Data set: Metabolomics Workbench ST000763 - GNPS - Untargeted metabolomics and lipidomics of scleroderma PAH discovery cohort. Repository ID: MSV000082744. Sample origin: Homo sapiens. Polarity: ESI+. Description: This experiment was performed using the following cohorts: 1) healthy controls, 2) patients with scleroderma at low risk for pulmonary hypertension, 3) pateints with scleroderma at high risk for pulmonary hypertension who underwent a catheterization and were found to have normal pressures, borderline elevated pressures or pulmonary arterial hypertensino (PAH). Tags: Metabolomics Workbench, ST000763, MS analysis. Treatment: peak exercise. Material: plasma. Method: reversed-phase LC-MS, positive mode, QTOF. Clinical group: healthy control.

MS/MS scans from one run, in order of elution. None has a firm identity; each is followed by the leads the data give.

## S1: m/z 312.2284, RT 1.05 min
add_peak(80.9746, 3) add_peak(98.9853, 100) [H4O4P+] add_peak(155.0469, 35) [C4H12O4P+ (C10H23N lost)] add_peak(211.1095, 44) [C8H20O4P+ (C6H15N lost)] add_peak(267.1725, 90) [C12H28O4P+ (C2H7N lost)] add_peak(312.2303, 32) [C14H35NO4P+ (precursor)]
Identity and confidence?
Ion C14H35NO4P+, likely [M+NH4]+ of C14H31O4P; structure open. Confidence 0.71.
Candidates for C14H31O4P [M+NH4]+, with the chance of each: 0.11 dibutyl hexyl phosphate, CCCCCCOP(=O)(OCCCC)OCCCC; 0.04 butyl ethyl octyl phosphate, CCCCCCCCOP(=O)(OCC)OCCCC; 0.85 other

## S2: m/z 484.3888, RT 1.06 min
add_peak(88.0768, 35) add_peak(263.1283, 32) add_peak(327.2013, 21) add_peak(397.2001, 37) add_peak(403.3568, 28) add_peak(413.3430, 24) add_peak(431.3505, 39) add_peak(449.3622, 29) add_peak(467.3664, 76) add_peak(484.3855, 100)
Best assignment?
Small ions: 88.0768 C4H10NO+. No formula scored well. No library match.

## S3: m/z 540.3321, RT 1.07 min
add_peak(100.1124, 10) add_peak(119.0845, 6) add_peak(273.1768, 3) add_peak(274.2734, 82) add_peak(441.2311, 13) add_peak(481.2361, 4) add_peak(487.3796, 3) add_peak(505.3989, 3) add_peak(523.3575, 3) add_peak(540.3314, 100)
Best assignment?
Small ions: 100.1124 C6H14N+. Formula candidates: C32H46NO6+ (57% of fragment height); C29H50NO6S+ (58% of fragment height). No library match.

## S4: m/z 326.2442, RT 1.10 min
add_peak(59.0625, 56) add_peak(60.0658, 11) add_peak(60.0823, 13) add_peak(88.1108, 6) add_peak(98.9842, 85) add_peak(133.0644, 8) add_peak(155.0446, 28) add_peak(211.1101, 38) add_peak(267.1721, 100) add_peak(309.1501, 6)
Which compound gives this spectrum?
Losses from the precursor: C3H9N to 267.1721. Small ions: 155.0446 C6H7N2O3+. No formula scored well. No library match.

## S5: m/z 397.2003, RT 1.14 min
add_peak(107.0858, 11) [C8H11+] add_peak(119.0858, 22) [C9H11+] add_peak(133.0647, 13) [C9H9O+] add_peak(135.0804, 28) [C9H11O+] add_peak(145.1020, 4) [C11H13+] add_peak(149.0953, 4) [C10H13O+] add_peak(199.1115, 6) [C14H15O+ (C10H14O4 lost)] add_peak(207.1008, 22) [C12H15O3+ (C12H14O2 lost)] add_peak(263.1276, 29) [C15H19O4+ (C9H10O lost)] add_peak(397.2011, 100) [C24H29O5+ (precursor)]
What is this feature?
Best ion formula, uncertain: C24H29O5+. Confidence 0.58.
Candidates for C24H30O6 [M+H-H2O]+, with the chance of each: 0.10 Dimethyldibenzylidene sorbitol, Cc1ccc(C2OC3COC(c4ccc(C)c(C)c4)OC3C(C(O)CO)O2)cc1C; 0.03 Cc1cc(C)cc(C2OC3COC(c4cc(C)cc(C)c4)OC3C(C(O)CO)O2)c1; 0.87 other

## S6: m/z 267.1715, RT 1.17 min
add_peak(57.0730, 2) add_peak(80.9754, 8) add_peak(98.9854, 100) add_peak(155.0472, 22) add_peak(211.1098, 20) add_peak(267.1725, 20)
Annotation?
Losses from the precursor: C4H8 to 211.1098. Formula candidates: C14H28KO2+ (82% of fragment height). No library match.

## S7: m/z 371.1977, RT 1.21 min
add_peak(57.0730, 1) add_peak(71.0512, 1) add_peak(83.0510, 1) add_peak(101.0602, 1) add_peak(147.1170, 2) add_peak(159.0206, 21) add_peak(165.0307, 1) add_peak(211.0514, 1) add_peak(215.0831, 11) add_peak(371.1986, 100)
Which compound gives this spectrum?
Likely metal adduct ion. Confidence 0.51.

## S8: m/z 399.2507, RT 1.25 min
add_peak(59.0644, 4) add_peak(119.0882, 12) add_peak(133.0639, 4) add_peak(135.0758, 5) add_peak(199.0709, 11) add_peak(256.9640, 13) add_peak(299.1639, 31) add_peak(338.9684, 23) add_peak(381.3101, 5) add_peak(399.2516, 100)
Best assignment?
Tentatively Tri(butoxyethyl)phosphate, CCCCOCCOP(=O)(OCCOCCCC)OCCOCCCC (C18H39O7P, [M+H]+).

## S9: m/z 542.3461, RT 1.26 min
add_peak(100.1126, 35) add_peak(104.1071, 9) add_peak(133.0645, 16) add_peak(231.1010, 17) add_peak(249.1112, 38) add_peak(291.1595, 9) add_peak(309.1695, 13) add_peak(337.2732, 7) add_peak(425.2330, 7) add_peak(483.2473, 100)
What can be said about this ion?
Small ions: 104.1071 C5H14NO+, 100.1126 C6H14N+. No formula scored well. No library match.

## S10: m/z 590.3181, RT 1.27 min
add_peak(100.1131, 4) [C6H14N+] add_peak(133.0886, 3) add_peak(177.1082, 3) add_peak(291.2315, 6) add_peak(415.2002, 4) [C22H33NaO4P+ (C8H17NO3 lost)] add_peak(447.2577, 4) add_peak(530.1270, 3) add_peak(531.2463, 42) [C27H41NaO7P+ (C3H9N lost)] add_peak(573.3988, 27) add_peak(590.3210, 100) [C30H50NNaO7P+ (precursor)]
Which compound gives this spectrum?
Likely the lipid LPC 22:6 (C30H50NO7P, [M+Na]+). Confidence 0.71.

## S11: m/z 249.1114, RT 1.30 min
add_peak(79.0580, 3) add_peak(105.0720, 17) add_peak(133.0656, 100) [C9H9O+ (C5H8O3 lost)] add_peak(143.0906, 4) add_peak(161.0958, 3) add_peak(166.1334, 4) add_peak(203.0898, 4) add_peak(207.1122, 10) add_peak(234.1425, 4) add_peak(249.1125, 37) [C14H17O4+ (precursor)]
What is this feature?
Best ion formula, uncertain: C14H17O4+. This scan alone may not settle the call. Confidence 0.86.

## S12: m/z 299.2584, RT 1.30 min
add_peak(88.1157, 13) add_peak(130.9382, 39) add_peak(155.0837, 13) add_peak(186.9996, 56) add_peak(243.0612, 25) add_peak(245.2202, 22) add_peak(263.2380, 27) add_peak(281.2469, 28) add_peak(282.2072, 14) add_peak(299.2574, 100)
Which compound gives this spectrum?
Best ion formula, uncertain: C18H35O3+.

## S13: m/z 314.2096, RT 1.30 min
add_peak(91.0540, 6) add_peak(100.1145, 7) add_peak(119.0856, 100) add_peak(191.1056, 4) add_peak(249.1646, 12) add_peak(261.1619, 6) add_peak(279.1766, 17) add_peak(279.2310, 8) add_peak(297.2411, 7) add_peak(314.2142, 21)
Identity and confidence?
Formula candidates: C20H28NO2+ (42% of fragment height). If right, neutral C20H27NO2, [M+H]+. If C20H28NO2+: assigned ions: 249.1646 C19H21+, 119.0856 C9H11+, 91.0540 C7H7+. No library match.

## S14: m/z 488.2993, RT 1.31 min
add_peak(100.1137, 6) add_peak(119.0864, 22) [C9H11+] add_peak(133.0654, 26) [C9H9O+] add_peak(135.0807, 12) [C9H11O+] add_peak(231.1047, 9) [C17H13N+•] add_peak(249.1138, 38) [C14H17O4+] add_peak(309.1672, 15) add_peak(415.2108, 30) [C24H31O6+ (C4H11N lost)] add_peak(471.2720, 54) [C28H39O6+ (NH3 lost)] add_peak(488.2993, 100) [C28H42NO6+ (precursor)]
Annotation?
Best ion formula, uncertain: C28H42NO6+. Confidence 0.89.

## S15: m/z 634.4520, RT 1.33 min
add_peak(133.0855, 2) [C6H13O3+ from *CCOCCOCCO] add_peak(247.2064, 2) [C17H27O+ from *CCOc1ccc(CCCCCCCCC)cc1] add_peak(291.2322, 5) [C19H31O2+ from *CCOCCOc1ccc(CCCCCCCCC)cc1] add_peak(491.2771, 2) add_peak(499.1507, 2) add_peak(547.2662, 2) add_peak(574.2544, 4) add_peak(617.1800, 12) add_peak(617.4241, 16) [C33H61O10+ (NH3 lost)] add_peak(634.4509, 100) [C33H64NO10+ (precursor)]
Identity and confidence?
Likely Nonoxynol-9, CCCCCCCCCc1ccc(OCCOCCOCCOCCOCCOCCOCCOCCOCCO)cc1 (C33H60O10, [M+NH4]+). Class: Phenol ethers. Confidence 0.71.
Candidates for C33H60O10 [M+NH4]+, with the chance of each: 0.71 Nonoxynol-9, CCCCCCCCCc1ccc(OCCOCCOCCOCCOCCOCCOCCOCCOCCO)cc1; 0.06 CCC(C)CCC(CC)c1ccc(OCCOCCOCCOCCOCCOCCOCCOCCOCCO)cc1; 0.05 CCC(C)CC(C)(CC)c1ccc(OCCOCCOCCOCCOCCOCCOCCOCCOCCO)cc1; 0.04 CCCCCCC(C)(C)c1ccc(OCCOCCOCCOCCOCCOCCOCCOCCOCCO)cc1; 0.14 other

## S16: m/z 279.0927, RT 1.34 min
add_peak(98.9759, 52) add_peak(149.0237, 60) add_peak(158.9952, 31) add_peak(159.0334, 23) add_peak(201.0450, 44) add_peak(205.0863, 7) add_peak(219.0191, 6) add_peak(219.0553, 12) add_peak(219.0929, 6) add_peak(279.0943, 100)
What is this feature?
The ion is C18H16OP+. Some main peaks are unassigned, so the spectrum may be mixed.

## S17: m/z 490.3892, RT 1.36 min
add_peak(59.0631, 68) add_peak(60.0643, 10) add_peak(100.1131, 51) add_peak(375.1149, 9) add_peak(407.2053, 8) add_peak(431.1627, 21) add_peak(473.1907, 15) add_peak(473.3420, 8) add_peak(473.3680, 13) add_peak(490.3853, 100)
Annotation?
Best ion formula, uncertain: C30H52NO4+.

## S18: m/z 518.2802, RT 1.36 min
add_peak(88.0761, 42) [C4H10NO+] add_peak(88.1126, 43) [C5H14N+] add_peak(146.9800, 26) [C3HNO6+•] add_peak(184.0719, 4) [C7H10N3O3+] add_peak(313.2702, 47) add_peak(431.1746, 16) [C17H27N4O9+ (C5H13N lost)] add_peak(455.1868, 5) add_peak(455.2040, 3) add_peak(459.2453, 100) [C20H35N4O8+ (C2H5NO lost)] add_peak(518.2774, 27) [C22H40N5O9+ (precursor)]
Identity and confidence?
Best ion formula, uncertain: C22H40N5O9+. This spectrum alone may not be enough to confirm it. Confidence 0.66.

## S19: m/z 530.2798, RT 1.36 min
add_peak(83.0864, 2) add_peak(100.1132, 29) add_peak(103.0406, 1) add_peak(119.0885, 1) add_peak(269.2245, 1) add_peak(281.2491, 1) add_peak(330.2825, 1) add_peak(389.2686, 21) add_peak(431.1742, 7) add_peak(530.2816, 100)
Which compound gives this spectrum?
Small ions: 100.1132 C6H14N+, 83.0864 C6H11+. No formula scored well. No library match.

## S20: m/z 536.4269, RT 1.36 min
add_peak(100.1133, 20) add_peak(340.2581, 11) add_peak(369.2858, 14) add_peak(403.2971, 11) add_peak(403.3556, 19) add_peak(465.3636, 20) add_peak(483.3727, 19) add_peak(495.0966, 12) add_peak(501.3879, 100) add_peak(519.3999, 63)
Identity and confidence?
Best ion formula, uncertain: C32H58NO5+. This scan alone may not settle the call.

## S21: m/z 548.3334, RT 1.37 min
add_peak(125.0002, 1) add_peak(166.0597, 2) add_peak(184.0733, 54) [C5H15NO4P+] add_peak(185.0769, 2) add_peak(384.1368, 2) add_peak(475.1352, 2) add_peak(487.2232, 1) add_peak(505.2418, 4) add_peak(531.1943, 4) add_peak(548.3337, 100) [C27H51NO8P+ (precursor)]
What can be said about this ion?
Best ion formula, uncertain: C27H51NO8P+. Confidence 0.82.

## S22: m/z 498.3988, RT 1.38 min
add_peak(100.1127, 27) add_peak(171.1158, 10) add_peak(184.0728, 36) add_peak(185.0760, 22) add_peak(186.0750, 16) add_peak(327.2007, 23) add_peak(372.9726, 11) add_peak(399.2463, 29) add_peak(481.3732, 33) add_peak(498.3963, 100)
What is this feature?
Losses from the precursor: NH3 to 481.3732. Small ions: 100.1127 C6H14N+. No formula scored well. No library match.

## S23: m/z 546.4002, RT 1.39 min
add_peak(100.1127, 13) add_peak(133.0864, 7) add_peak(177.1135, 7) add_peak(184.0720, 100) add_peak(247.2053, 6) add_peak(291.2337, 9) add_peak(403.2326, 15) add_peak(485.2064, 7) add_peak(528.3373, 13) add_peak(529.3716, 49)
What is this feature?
Small ions: 133.0864 C6H13O3+, 100.1127 C6H14N+. No formula scored well. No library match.

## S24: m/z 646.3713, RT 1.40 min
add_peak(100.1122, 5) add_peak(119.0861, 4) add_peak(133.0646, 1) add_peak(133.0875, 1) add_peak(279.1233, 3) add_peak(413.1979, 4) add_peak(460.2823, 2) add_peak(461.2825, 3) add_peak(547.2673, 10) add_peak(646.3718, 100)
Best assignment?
Small ions: 119.0861 C9H11+, 100.1122 C6H14N+. No formula scored well. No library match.

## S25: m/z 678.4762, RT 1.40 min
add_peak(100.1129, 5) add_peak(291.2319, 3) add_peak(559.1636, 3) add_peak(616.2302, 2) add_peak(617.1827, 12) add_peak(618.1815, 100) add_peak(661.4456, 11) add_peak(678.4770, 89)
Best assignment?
Best ion formula, uncertain: C35H68NO11+.

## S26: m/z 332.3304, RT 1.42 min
add_peak(58.0666, 3) add_peak(91.0553, 9) [C7H7+] add_peak(100.1151, 2) add_peak(119.0850, 3) [C9H11+] add_peak(149.0594, 3) add_peak(151.0364, 2) add_peak(240.2670, 13) [C16H34N+ (C7H8 lost)] add_peak(315.1455, 2) add_peak(315.2474, 3) add_peak(332.3321, 100) [C23H42N+ (precursor)]
Which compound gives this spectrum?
Likely Benzyl-dimethyl-tetradecylammonium, CCCCCCCCCCCCCC[N+](C)(C)Cc1ccccc1 or a close isomer (C23H42N, [M]+). Confidence 0.88.
Candidates for C23H42N [M]+, with the chance of each: 0.88 Benzyl-dimethyl-tetradecylammonium, CCCCCCCCCCCCCC[N+](C)(C)Cc1ccccc1; 0.12 other

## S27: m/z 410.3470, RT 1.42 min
add_peak(100.1143, 12) add_peak(133.0852, 23) add_peak(239.1492, 54) [C10H23O6+ (C11H25N lost)] add_peak(268.1659, 23) add_peak(309.1395, 11) add_peak(349.1726, 19) add_peak(350.1675, 37) add_peak(357.2792, 11) add_peak(393.3186, 82) [C21H45O6+ (NH3 lost)] add_peak(410.3485, 100) [C21H48NO6+ (precursor)]
Best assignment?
Ion C21H48NO6+, likely [M+NH4]+ of C21H44O6; structure open. Class: Organooxygen compounds. This scan alone may not settle the call. Confidence 0.92.
Candidates for C21H44O6 [M+NH4]+, with the chance of each: 0.42 2-[2-[2-[2-(2-undecoxyethoxy)ethoxy]ethoxy]ethoxy]ethanol, CCCCCCCCCCCOCCOCCOCCOCCOCCO; 0.03 CCCCCCCC(C)CCOCCOCCOCCOCCOCCO; 0.03 CC(C)CCCCCCCCOCCOCCOCCOCCOCCO; 0.52 other

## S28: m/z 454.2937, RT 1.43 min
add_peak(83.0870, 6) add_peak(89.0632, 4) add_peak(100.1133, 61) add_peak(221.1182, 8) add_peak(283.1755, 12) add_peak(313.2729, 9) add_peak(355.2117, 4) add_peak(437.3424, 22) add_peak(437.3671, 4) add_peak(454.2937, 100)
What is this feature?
Best ion formula, uncertain: C21H45NO7P+. This scan alone may not settle the call.

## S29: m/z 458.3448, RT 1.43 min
add_peak(133.0879, 9) add_peak(209.1131, 5) add_peak(315.1798, 30) [C16H27O6+ (C9H21N lost)] add_peak(377.3405, 6) add_peak(387.3185, 6) add_peak(413.2307, 7) add_peak(441.2283, 15) add_peak(441.3189, 68) [C25H45O6+ (NH3 lost)] add_peak(441.3604, 9) add_peak(458.3453, 100) [C25H48NO6+ (precursor)]
Identity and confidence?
Ion C25H48NO6+, likely [M+NH4]+ of C25H44O6; structure open. Class: Benzene and substituted derivatives. This scan alone may not settle the call. Confidence 0.85.
Candidates for C25H44O6 [M+NH4]+, with the chance of each: 0.40 CCCCCCC(C)(C)c1ccc(OCCOCCOCCOCCOCCO)cc1; 0.05 CCCCCCCCCc1ccc(OCCOCCOCCOCCOCCO)cc1; 0.03 CCC(C)CCC(CC)c1ccc(OCCOCCOCCOCCOCCO)cc1; 0.03 CCCCCC(C)(CC)c1ccc(OCCOCCOCCOCCOCCO)cc1; 0.49 other

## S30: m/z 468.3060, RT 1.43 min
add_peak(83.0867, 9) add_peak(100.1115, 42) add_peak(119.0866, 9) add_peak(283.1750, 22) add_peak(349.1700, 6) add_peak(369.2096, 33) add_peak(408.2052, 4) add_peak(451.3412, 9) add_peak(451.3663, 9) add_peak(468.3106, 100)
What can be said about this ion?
Best ion formula, uncertain: C22H47NO7P+. This spectrum alone may not be enough to confirm it.

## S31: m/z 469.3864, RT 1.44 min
add_peak(100.1119, 7) add_peak(291.2320, 16) add_peak(349.1657, 36) add_peak(367.3585, 10) [C24H47O2+ (C4H6O3 lost)] add_peak(397.3450, 7) [C28H45O+ (H8O4 lost)] add_peak(415.3575, 61) [C28H47O2+ (3 H2O lost)] add_peak(433.3677, 67) [C28H49O3+ (2 H2O lost)] add_peak(451.3780, 8) [C28H51O4+ (H2O lost)] add_peak(452.3588, 6) add_peak(469.3900, 100) [C28H53O5+ (precursor)]
Best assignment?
Ion C28H53O5+, likely [M+H]+ of C28H52O5; structure open. Confidence 0.85.

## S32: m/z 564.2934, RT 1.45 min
add_peak(100.1144, 4) add_peak(119.0857, 28) [C9H11+] add_peak(133.0640, 8) [C9H9O+] add_peak(235.1484, 6) [C18H19+] add_peak(279.1236, 12) [C15H19O5+] add_peak(331.1429, 7) add_peak(413.1957, 15) [C24H29O6+ (C9H13NO lost)] add_peak(427.1677, 4) add_peak(547.2684, 100) [C33H39O7+ (NH3 lost)] add_peak(564.2975, 52) [C33H42NO7+ (precursor)]
Which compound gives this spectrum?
Best ion formula, uncertain: C33H42NO7+. Confidence 0.57.

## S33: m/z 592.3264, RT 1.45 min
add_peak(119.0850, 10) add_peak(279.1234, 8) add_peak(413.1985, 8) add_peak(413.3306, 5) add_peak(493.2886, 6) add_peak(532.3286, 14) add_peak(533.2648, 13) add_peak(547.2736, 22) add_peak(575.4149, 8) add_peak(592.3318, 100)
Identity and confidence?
Small ions: 119.0850 C9H11+. No formula scored well. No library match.

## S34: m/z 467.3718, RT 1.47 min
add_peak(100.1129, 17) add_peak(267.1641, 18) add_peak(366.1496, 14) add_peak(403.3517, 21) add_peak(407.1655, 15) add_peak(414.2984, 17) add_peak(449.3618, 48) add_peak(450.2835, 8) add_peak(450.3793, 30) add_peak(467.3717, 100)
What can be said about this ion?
Best ion formula, uncertain: C28H51O5+. This scan alone may not settle the call.
